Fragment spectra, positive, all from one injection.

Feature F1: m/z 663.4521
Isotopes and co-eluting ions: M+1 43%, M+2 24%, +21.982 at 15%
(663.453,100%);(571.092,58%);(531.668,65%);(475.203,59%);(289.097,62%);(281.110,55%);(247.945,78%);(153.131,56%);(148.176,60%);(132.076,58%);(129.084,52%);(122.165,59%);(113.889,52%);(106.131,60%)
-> Tentative composition C42H64O4P+. A better scan would help confirm this. Much of the strong signal is not assigned to this ion. Elutes at 1891 s. Collision energy 25.

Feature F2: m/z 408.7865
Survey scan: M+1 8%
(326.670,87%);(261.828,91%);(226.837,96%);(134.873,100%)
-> Likely inorganic or metal-containing ion. (p = 0.65). Elutes at 1027 s. Collision energy 25.

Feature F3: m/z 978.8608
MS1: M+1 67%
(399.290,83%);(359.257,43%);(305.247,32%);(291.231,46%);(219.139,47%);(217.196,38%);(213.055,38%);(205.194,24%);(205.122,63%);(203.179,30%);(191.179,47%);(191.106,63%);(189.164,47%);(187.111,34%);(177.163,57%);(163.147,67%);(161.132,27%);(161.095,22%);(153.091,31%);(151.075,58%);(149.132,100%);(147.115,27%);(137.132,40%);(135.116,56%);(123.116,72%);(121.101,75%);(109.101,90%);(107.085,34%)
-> Unassigned. Elutes at 1708 s. Collision energy 25.

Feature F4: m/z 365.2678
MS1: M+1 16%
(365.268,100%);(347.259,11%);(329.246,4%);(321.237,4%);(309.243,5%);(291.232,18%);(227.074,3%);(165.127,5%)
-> Tentative composition C22H37O4+. Elutes at 1133 s. Collision energy 25.

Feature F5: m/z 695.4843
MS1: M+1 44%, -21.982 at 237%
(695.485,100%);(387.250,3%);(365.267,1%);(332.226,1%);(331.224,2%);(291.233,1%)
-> Tentative composition C41H68NaO7+. Likely class: Fatty Acyls. (p = 0.61). Elutes at 1116 s. Collision energy 25.
Peaks:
365.267 = C22H37O4+
387.250 = C24H35O4+
695.485 = C41H68NaO7+ precursor
Ranked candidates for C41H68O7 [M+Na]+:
CCCCCc1cc(C)c(CCCCCCCCC(=O)OC(CO)COC(=O)CCCCCCCCCCc2oc(CCC)cc2C)o1 7%
CCCCCc1cc(C)c(CCCCCCCCC(=O)OCC(CO)OC(=O)CCCCCCCCc2oc(CCCCC)cc2C)o1 3%
not listed 90%

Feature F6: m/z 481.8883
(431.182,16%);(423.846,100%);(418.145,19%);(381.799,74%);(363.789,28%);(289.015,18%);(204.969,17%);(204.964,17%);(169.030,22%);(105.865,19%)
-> Likely inorganic or metal-containing ion. (p = 0.65). Elutes at 1884 s. Collision energy 25.

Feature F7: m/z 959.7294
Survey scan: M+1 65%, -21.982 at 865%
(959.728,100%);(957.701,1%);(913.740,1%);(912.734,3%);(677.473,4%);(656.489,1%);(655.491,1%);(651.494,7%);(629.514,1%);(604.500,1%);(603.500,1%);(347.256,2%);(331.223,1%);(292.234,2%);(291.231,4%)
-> Likely formula C59H100O8 ([M+Na]+, ion C59H100NaO8+). Another ion of the same compound would help confirm this. (p = 0.83). Elutes at 1588 s. Collision energy 25.
Peaks:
291.231 = C19H31O2+
331.223 = C19H32NaO3+
347.256 = C22H35O3+
655.491 = C41H67O6+
959.728 = C59H100NaO8+ precursor

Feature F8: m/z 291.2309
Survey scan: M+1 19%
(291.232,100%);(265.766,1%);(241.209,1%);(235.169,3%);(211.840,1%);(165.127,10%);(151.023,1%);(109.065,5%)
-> Likely formula C19H30O2 ([M+H]+, ion C19H31O2+). (p = 0.81). Elutes at 1479 s. Collision energy 25.
Peaks:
109.065 = C7H9O+
165.127 = C11H17O+
235.169 = C15H23O2+
291.232 = C19H31O2+ precursor

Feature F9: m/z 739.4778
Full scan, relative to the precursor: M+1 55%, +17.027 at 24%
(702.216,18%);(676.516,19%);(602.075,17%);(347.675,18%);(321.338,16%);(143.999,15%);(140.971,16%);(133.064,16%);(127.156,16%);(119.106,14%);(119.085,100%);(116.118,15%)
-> Unassigned. Elutes at 827 s. Collision energy 25.

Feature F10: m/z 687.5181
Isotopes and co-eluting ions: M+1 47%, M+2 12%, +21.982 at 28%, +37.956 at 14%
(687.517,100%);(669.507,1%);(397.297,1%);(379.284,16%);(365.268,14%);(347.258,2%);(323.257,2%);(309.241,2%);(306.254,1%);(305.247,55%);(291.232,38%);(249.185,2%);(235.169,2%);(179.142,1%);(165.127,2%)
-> The ion is C42H71O7+. Elutes at 1139 s. Collision energy 25.

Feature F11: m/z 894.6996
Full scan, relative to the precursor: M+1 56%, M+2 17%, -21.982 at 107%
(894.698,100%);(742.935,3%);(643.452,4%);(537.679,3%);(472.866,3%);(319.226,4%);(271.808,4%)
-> Tentative composition C50H97NNaO10+. Another ion of the same compound would help confirm this. Elutes at 1335 s. Collision energy 25.

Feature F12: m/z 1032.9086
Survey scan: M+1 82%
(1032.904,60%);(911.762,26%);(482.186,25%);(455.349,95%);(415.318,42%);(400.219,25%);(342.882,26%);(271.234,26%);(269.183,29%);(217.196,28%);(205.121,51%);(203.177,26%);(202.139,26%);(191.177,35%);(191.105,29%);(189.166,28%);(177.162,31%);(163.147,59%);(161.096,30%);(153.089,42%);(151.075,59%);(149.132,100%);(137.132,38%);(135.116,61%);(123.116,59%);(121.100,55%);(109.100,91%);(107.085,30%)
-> Not annotated. Elutes at 1753 s. Collision energy 25.

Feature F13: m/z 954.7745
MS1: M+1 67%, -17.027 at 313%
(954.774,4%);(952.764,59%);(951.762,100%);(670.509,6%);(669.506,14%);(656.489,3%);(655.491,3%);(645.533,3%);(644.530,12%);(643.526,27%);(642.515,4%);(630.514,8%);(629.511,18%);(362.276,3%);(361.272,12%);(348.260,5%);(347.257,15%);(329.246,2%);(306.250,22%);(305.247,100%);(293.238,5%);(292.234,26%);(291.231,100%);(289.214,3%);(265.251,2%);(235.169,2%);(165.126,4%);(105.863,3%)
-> Likely formula C59H100O8 ([M+NH4]+, ion C59H104NO8+). (p = 0.90). Elutes at 1586 s. Collision energy 25.
Peaks:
165.126 = C11H17O+
291.231 = C19H31O2+
305.247 = C20H33O2+
347.257 = C22H35O3+
361.272 = C23H37O3+
629.511 = C40H69O5+
643.526 = C41H71O5+
669.506 = C42H69O6+
954.774 = C59H104NO8+ precursor

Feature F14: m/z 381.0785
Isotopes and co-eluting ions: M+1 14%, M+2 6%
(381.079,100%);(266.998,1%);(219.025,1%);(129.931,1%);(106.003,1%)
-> Tentative composition C15H18NaO10+. Elutes at 72 s. Collision energy 25.

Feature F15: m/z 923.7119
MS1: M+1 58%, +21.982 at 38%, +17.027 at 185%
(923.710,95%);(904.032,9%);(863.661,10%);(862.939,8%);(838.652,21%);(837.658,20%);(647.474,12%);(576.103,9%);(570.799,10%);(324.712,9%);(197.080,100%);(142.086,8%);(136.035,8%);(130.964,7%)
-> Tentative composition C61H95O6+. Elutes at 1412 s. Collision energy 25.
Peaks:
197.080 = C10H13O4+
923.710 = C61H95O6+ precursor

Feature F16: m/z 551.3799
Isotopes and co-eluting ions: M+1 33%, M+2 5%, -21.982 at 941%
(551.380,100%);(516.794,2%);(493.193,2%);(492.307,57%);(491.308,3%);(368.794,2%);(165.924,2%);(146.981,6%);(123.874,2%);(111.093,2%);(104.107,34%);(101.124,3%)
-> Ranked ion formulas (unconfirmed): C32H52N2NaO4+ (48% of fragment height). Elutes at 552 s. Collision energy 25.

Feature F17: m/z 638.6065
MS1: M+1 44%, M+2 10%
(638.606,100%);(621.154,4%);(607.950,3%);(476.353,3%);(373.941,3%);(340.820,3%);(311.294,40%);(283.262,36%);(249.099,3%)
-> Tentative composition C40H80NO4+. (p = 0.57). Elutes at 1017 s. Collision energy 25.
Peaks:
283.262 = C18H35O2+
311.294 = C20H39O2+
638.606 = C40H80NO4+ precursor

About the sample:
Organism or sample type: Hevea collina
Instrument: Thermo LTQ XL
Sample metadata: method: positive mode, reversed phase C18; material: latex; species: H. collina; sample source: Latex; chromatography: Reversed phase; CERI L-column3 C18 Metal-Free column (100 x 2mm, 2µm)
Data set: Comprehensive lipidomic analysis of six Hevea species and varieties related to latex biosynthesis
Accession: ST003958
